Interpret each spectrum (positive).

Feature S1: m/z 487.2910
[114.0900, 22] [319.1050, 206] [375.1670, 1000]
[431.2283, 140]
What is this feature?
Formula candidates: C26H39N4O5+ (95% of fragment height). Mass differences fit C4H8 to 431.2283. Elutes at 2.7 min.

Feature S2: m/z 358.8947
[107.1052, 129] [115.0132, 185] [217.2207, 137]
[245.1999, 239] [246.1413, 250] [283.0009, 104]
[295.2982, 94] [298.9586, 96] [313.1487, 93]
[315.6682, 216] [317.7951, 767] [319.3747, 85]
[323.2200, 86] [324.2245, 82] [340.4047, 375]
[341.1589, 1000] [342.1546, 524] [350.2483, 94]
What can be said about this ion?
Likely inorganic or metal-containing ion. This scan alone may not settle the call. Elutes at 0.8 min.

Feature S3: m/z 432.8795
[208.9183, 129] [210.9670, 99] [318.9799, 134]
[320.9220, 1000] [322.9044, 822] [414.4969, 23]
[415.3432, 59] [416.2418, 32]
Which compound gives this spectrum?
Likely inorganic or metal-containing ion. This scan alone may not settle the call. Elutes at 5.4 min.

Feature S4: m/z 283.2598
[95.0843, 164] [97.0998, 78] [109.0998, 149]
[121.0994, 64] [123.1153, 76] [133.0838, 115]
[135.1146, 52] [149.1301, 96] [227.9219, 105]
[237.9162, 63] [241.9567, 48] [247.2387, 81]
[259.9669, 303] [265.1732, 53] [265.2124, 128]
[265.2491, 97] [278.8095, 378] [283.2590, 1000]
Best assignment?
Mass differences fit H2O to 265.2491, 2 H2O to 247.2387. Elutes at 0.9 min.

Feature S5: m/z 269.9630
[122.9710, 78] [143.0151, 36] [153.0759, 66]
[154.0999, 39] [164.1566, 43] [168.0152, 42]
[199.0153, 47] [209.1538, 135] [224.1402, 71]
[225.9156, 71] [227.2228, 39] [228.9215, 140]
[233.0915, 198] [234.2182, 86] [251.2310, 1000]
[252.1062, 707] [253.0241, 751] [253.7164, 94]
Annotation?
Likely inorganic or metal-containing ion. This scan alone may not settle the call. Elutes at 1.7 min.

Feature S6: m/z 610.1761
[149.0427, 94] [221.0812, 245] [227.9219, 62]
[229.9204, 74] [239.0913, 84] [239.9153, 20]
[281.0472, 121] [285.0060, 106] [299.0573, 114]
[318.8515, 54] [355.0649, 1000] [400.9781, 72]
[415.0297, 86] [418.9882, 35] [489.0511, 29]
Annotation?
Best ion formula, uncertain: C27H32NO15+. This scan alone may not settle the call. Elutes at 2.5 min.
Peak formulas, by exact mass: 221.0812 C12H13O4+; 239.0913 C12H15O5+; 355.0649 C15H15O10+

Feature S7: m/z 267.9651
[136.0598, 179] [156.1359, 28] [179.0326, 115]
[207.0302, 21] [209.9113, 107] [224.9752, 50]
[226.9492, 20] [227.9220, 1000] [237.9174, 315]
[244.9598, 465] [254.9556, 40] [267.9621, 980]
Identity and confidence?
Likely inorganic or metal-containing ion. Elutes at 3.9 min.

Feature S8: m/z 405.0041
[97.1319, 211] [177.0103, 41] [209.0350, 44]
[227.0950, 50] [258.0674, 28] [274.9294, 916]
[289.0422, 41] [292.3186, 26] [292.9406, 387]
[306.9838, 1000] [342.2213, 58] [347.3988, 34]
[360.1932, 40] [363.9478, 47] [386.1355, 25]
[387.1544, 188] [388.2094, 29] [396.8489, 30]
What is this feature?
Formula candidates: C11H14N2NaO9S2+ (51% of fragment height). Elutes at 2.6 min.

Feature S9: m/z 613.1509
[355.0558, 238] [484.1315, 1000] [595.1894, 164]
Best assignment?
Formula candidates: C25H29N2O16+ (75% of fragment height). Elutes at 3.4 min.

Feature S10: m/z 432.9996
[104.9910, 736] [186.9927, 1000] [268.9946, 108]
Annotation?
Likely salt cluster ion: C10H15O10Na6+. Elutes at 3.2 min.

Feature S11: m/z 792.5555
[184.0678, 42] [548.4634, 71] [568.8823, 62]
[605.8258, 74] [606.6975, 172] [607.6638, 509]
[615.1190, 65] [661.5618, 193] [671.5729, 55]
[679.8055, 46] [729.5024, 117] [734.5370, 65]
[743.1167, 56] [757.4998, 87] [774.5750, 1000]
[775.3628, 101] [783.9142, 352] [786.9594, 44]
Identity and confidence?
Best ion formula, uncertain: C45H79NO8P+. Much of the strong signal is not assigned to this ion. Elutes at 3.0 min.

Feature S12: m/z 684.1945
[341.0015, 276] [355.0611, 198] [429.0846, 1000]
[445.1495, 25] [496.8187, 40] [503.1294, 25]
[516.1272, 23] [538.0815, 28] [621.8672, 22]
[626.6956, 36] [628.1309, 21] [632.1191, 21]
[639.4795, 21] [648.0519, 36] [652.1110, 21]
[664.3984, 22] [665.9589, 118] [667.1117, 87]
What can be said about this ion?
Likely siloxane background ion. This scan alone may not settle the call. Elutes at 4.3 min.

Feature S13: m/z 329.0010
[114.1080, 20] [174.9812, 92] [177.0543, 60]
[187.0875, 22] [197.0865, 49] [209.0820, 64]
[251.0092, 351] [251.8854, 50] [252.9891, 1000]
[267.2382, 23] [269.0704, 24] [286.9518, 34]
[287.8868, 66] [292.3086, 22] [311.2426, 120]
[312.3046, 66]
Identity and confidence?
Likely inorganic or metal-containing ion. This scan alone may not settle the call. Elutes at 1.5 min.

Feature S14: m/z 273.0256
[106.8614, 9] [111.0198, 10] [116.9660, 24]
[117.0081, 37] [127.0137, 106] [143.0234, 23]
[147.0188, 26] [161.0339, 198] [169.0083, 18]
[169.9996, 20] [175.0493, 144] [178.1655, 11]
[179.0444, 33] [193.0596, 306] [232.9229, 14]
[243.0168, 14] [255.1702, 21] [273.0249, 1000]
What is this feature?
Mass differences fit HPO3 to 193.0596, H3PO4 to 175.0493. Elutes at 4.8 min.

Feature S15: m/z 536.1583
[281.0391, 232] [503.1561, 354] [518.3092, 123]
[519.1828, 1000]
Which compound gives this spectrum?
Likely siloxane background ion. This scan alone may not settle the call. Elutes at 6.3 min.

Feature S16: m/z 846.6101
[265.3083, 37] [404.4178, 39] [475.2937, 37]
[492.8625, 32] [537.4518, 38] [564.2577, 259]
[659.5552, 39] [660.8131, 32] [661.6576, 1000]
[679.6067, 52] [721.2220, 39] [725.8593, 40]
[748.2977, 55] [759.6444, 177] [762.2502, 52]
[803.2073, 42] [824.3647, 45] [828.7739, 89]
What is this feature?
Best ion formula, uncertain: C46H87NO10P+. What was isolated is the M+2 isotope of that ion. Elutes at 6.0 min.

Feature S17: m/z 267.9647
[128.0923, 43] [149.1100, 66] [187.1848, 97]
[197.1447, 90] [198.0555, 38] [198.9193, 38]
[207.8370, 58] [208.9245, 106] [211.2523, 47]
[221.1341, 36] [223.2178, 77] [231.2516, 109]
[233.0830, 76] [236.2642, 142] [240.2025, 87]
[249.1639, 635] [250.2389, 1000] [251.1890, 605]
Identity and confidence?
Likely inorganic or metal-containing ion. This scan alone may not settle the call. Elutes at 5.2 min.

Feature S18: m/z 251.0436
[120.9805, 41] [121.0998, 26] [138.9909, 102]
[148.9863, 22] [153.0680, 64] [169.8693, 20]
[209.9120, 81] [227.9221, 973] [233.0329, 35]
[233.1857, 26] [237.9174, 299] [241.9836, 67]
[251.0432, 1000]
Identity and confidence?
Likely inorganic or metal-containing ion. Elutes at 1.1 min.

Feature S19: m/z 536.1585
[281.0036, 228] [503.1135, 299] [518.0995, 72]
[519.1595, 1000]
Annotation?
Likely siloxane background ion. This scan alone may not settle the call. Elutes at 5.1 min.

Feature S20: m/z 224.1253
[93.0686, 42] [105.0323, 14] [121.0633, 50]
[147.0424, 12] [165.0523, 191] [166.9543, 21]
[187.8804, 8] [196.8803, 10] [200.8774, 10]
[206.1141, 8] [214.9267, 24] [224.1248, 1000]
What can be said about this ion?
Formula candidates: C8H22N3S2+ (44% of fragment height). Mass differences fit C3H9N to 165.0523. Elutes at 1.6 min.

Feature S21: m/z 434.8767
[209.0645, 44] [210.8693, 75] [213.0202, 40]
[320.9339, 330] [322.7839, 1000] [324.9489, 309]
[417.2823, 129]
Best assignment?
Likely inorganic or metal-containing ion. Elutes at 3.6 min.

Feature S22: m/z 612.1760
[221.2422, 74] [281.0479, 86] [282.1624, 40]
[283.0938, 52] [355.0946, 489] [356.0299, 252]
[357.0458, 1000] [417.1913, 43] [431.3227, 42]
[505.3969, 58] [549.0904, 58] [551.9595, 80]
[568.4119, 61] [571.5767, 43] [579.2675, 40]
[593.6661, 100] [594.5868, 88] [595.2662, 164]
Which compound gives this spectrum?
Likely siloxane background ion. This scan alone may not settle the call. Elutes at 1.9 min.

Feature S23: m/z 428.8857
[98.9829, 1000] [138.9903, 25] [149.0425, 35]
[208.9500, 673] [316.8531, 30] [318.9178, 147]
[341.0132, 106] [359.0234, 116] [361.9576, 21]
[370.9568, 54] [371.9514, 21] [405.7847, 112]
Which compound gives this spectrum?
Likely inorganic or metal-containing ion. Elutes at 2.1 min.

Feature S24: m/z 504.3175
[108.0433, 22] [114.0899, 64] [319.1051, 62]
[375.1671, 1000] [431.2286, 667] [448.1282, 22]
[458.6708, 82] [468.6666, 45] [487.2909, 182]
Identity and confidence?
Mass differences fit NH3 to 487.2909. Elutes at 2.7 min.

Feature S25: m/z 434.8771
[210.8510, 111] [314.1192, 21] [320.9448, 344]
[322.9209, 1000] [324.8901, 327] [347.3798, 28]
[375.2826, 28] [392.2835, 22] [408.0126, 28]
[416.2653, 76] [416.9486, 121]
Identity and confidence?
Likely inorganic or metal-containing ion. This scan alone may not settle the call. Elutes at 5.3 min.

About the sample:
Organism: Homo sapiens
Mass spectrometer: LTQ Orbitrap Velos
Sample metadata: strain: Calu-3; time: 7 h; treatment: pandemic H1N1 influenza virus (Cal04); method: lipidomics LC-MS/MS, positive mode, C18 column, LTQ Orbitrap Velos; extract: MPLEx chloroform/methanol, organic phase (lipids); material: cultured lung cells, lipid extract
Project: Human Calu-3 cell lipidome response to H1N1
